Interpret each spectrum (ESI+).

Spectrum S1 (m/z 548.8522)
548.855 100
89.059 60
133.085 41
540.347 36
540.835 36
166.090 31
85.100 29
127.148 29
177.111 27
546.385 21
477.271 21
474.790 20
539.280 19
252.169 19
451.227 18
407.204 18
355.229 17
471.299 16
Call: Small ions: 127.148 C9H19+, 89.059 C4H9O2+, 85.100 C6H13+. Often a marker: 89.059 (polyethylene glycol unit); isomers are possible. It comes off at 6.4 min.

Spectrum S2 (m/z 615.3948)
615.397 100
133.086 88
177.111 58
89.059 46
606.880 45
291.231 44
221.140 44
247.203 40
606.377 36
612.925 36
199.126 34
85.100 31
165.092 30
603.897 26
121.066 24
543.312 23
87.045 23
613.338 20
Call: Tentative composition C29H59O13+. This scan alone may not settle the call. It comes off at 6.3 min.

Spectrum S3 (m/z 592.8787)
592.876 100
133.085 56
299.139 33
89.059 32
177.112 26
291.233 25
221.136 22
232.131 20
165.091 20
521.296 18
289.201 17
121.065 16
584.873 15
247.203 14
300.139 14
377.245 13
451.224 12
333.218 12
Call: Small ions: 165.091 C10H13O2+, 121.065 C8H9O+, 89.059 C4H9O2+. Often a marker: 89.059 (polyethylene glycol unit); isomers are possible. It comes off at 6.4 min.

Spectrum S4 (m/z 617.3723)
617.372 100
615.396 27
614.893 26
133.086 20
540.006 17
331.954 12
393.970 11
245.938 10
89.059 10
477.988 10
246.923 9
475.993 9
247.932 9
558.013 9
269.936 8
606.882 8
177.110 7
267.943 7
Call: Small ions: 133.086 C6H13O3+, 89.059 C4H9O2+. Often a marker: 133.086 (polyethylene glycol unit), 89.059 (polyethylene glycol unit); isomers are possible. It comes off at 6.3 min.

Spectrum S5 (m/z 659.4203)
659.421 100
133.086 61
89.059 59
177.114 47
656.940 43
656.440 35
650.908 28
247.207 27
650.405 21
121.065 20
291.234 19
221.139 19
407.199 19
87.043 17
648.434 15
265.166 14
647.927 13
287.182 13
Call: Small ions: 133.086 C6H13O3+, 121.065 C8H9O+, 89.059 C4H9O2+, 87.043 C4H7O2+. Often a marker: 133.086 (polyethylene glycol unit), 89.059 (polyethylene glycol unit); isomers are possible. It comes off at 6.3 min.

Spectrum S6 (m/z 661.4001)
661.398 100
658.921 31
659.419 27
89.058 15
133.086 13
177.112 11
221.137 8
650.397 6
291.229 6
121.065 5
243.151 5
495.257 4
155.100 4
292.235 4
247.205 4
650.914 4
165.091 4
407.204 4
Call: Tentative composition C30H61O15+. It comes off at 6.3 min.

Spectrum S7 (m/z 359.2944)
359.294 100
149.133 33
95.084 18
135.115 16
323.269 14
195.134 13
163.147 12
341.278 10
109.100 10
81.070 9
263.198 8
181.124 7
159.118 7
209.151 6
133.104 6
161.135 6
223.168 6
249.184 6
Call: Ion formula C24H39O2+; adduct and structure open. It comes off at 6.4 min.

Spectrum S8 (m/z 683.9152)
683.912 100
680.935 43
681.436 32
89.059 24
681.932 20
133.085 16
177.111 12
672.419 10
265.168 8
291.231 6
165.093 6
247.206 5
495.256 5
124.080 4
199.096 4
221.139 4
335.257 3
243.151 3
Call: Small ions: 89.059 C4H9O2+. Often a marker: 89.059 (polyethylene glycol unit); isomers are possible. It comes off at 6.3 min.

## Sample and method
Organism or sample type: Homo sapiens
Instrument: maXis
Study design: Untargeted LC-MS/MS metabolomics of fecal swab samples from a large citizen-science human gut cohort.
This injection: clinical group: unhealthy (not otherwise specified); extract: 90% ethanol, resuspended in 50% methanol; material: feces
Data set: AmericanGut3K dataset
MassIVE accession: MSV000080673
